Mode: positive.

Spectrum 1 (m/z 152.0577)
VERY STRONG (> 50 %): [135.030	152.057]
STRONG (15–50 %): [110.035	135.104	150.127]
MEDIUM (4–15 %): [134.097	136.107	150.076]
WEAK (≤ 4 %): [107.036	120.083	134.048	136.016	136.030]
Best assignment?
Ion formula C5H6N5O+; adduct and structure open. Eluted at 16 s.

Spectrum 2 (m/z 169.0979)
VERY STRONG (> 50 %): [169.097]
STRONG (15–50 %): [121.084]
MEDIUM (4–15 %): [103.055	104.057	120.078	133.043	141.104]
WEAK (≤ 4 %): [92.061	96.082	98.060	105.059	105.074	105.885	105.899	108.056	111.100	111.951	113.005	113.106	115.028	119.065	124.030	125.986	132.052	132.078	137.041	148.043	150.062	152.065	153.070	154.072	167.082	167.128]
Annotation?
Ion formula probably C8H13N2O2+. A better scan would help confirm this. Eluted at 35 s.

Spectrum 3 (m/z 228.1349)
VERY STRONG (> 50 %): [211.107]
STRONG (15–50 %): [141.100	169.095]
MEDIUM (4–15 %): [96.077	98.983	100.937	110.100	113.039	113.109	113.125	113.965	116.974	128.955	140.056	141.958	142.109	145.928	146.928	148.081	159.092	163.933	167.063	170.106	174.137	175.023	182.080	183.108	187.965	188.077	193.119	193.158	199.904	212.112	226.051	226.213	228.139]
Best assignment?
Likely formula C10H17N3O3 ([M+H]+, ion C10H18N3O3+). Class: Carboxylic acids and derivatives. A better scan would help confirm this. Eluted at 49 s.
Peak formulas, by exact mass: m/z 113.039 C9H5+; m/z 141.100 C7H13N2O+; m/z 169.095 C8H13N2O2+; m/z 182.080 C9H12NO3+; m/z 211.107 C10H15N2O3+
Candidates for C10H17N3O3 [M+H]+, with the chance of each: 0.18 CC(C)CC1NC(=O)C(CC(N)=O)NC1=O; 0.07 Cordycedipeptide A, CCC(C)C1NC(=O)C(CC(N)=O)NC1=O; 0.75 something else

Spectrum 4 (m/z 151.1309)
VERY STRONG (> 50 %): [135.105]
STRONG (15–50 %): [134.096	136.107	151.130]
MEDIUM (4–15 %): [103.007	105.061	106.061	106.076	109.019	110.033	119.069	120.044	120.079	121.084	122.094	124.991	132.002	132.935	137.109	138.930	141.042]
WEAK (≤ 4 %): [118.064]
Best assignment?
Low-mass fragments fit 121.084 C5H13O3+. Eluted at 53 s.

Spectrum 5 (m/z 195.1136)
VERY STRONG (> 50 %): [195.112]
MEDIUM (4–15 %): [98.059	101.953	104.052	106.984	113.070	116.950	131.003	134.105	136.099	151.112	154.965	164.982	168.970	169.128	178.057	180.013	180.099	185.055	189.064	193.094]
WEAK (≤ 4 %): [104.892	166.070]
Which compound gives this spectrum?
Ion formula probably C10H15N2O2+. A better scan would help confirm this. Eluted at 56 s.

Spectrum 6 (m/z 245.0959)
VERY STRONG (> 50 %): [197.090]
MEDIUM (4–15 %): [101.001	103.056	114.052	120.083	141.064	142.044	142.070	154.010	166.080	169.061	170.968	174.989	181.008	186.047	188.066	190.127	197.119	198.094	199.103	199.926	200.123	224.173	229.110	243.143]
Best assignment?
[M+H]+ of C10H16N2O3S; a weak lead is CSCCC1NC(=O)C2CC(O)CN2C1=O or something close to it. A better scan would help confirm this. Eluted at 72 s.
Peak formulas, by exact mass: m/z 120.083 C5H14NS+; m/z 141.064 C6H9N2O2+; m/z 142.070 C7H12NS+; m/z 169.061 C7H9N2O3+; m/z 197.090 C9H13N2O3+
Candidates for C10H16N2O3S [M+H]+, with the chance of each: 0.52 CSCCC1NC(=O)C2CC(O)CN2C1=O; 0.48 something else

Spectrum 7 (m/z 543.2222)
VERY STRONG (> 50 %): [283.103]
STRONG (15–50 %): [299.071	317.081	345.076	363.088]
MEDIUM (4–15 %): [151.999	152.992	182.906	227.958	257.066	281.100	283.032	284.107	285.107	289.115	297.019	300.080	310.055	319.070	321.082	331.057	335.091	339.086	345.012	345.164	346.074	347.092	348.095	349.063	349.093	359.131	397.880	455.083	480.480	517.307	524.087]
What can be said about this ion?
Ion formula C28H32N4NaO6+; adduct and structure open. A better scan would help confirm this. Eluted at 112 s.
Peak formulas, by exact mass: m/z 300.080 C18H10N3O2+; m/z 346.074 C20H12NO5+; m/z 363.088 C21H15O6+

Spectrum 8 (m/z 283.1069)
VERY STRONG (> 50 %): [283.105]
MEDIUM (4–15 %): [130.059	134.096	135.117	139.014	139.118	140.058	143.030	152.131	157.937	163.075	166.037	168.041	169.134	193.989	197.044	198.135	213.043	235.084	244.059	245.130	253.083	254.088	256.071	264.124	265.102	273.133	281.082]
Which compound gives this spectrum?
Ion formula probably C14H16N2NaO3+. Another ion of the same compound would help confirm this. Eluted at 113 s.

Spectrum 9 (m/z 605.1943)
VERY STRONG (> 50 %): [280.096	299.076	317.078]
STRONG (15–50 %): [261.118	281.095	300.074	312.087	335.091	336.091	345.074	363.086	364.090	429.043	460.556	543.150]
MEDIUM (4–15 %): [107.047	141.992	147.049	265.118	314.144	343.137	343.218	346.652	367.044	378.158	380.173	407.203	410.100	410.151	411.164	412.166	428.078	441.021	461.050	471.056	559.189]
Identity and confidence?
Precursor loses CH2O2 to 559.189. Tentative formulas, best first: C35H29N2O8+ 0.11. Eluted at 116 s.

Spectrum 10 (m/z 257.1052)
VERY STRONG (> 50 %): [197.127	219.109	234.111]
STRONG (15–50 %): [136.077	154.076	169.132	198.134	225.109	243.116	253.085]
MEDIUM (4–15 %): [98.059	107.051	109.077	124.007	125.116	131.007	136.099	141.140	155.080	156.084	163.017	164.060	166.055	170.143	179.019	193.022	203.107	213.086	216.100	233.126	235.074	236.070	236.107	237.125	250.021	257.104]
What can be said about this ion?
Low-mass fragments fit 141.140 C8H17N2+, 109.077 C6H9N2+. Eluted at 117 s.

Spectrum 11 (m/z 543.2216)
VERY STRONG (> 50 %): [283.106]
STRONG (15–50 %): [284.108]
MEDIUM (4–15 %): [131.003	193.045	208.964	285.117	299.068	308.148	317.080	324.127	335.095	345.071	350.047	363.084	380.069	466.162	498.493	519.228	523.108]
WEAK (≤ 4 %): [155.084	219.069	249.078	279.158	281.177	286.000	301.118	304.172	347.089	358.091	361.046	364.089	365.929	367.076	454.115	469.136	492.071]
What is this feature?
Ion formula C28H32N4NaO6+; adduct and structure open. A better scan would help confirm this. Eluted at 124 s.
Peak formulas, by exact mass: m/z 466.162 C27H25NNaO5+; m/z 519.228 C28H31N4O6+

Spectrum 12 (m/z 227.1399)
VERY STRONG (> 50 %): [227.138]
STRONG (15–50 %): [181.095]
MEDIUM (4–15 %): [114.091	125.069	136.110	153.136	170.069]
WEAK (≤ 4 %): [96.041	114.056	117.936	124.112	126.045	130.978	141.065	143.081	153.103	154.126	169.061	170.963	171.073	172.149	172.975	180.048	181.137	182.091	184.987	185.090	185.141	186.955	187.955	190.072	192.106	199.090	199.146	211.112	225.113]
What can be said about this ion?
Likely formula C11H18N2O3 ([M+H]+, ion C11H19N2O3+). Class: Carboxylic acids and derivatives. A better scan would help confirm this. Eluted at 139 s.
Peak formulas, by exact mass: m/z 114.056 C5H8NO2+; m/z 114.091 C6H12NO+; m/z 124.112 C8H14N+; m/z 136.110 C9H14N+; m/z 141.065 C6H9N2O2+; m/z 143.081 C6H11N2O2+; m/z 153.103 C8H13N2O+; m/z 153.136 C9H17N2+; m/z 169.061 C7H9N2O3+; m/z 181.095 C9H13N2O2+; m/z 185.090 C8H13N2O3+; m/z 199.146 C10H19N2O2+; m/z 227.138 C11H19N2O3+ precursor

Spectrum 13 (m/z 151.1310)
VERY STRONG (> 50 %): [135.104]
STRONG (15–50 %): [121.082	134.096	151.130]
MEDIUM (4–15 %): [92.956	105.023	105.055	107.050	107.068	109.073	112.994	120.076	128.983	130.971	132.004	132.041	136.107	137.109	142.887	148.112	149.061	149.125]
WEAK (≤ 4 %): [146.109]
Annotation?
Low-mass fragments fit 107.068 C4H11O3+. Eluted at 182 s.

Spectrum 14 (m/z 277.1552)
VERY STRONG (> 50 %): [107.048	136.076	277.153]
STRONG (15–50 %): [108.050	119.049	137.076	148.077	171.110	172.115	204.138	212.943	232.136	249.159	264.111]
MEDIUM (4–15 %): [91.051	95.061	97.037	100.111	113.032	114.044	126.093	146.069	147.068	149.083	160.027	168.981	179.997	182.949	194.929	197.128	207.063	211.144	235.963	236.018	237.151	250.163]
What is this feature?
Likely formula C15H20N2O3 ([M+H]+, ion C15H21N2O3+). Class: Carboxylic acids and derivatives. Eluted at 184 s.
Peak formulas, by exact mass: m/z 91.051 C2H7N2O2+; m/z 95.061 C5H7N2+; m/z 100.111 C6H14N+; m/z 107.048 C7H7O+; m/z 119.049 C8H7O+; m/z 136.076 C8H10NO+; m/z 197.128 C10H17N2O2+; m/z 204.138 C13H18NO+; m/z 211.144 C11H19N2O2+; m/z 237.151 C14H21O3+; m/z 249.159 C14H21N2O2+; m/z 277.153 C15H21N2O3+ precursor
Candidates for C15H20N2O3 [M+H]+, with the chance of each: 0.14 Cyclo(Tyr-Leu), CC(C)CC1NC(=O)C(Cc2ccc(O)cc2)NC1=O; 0.08 CCC(C)C1NC(=O)C(Cc2ccc(O)cc2)NC1=O; 0.78 something else

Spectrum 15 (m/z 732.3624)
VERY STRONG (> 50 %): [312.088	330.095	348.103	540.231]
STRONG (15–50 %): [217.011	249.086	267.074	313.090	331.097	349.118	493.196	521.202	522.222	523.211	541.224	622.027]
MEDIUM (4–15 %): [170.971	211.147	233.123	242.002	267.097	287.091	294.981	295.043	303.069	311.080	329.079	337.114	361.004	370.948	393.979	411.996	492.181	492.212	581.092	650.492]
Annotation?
Tentative formulas, best first: C38H54NO13+ 0.20; C35H58NO13S+ 0.09. Eluted at 188 s.

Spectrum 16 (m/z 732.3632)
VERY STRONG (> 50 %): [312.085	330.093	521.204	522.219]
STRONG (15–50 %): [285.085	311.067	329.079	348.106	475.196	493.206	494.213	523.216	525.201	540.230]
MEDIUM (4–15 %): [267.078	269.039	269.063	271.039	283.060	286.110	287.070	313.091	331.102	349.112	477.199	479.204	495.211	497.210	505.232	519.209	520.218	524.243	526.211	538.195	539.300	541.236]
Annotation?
Tentative formulas, best first: C38H54NO13+ 0.16. Eluted at 201 s.

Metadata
Species: Actinomyces sp. XH001
Mass spectrometer: maXis
This injection: material: biofilm extract
Dataset: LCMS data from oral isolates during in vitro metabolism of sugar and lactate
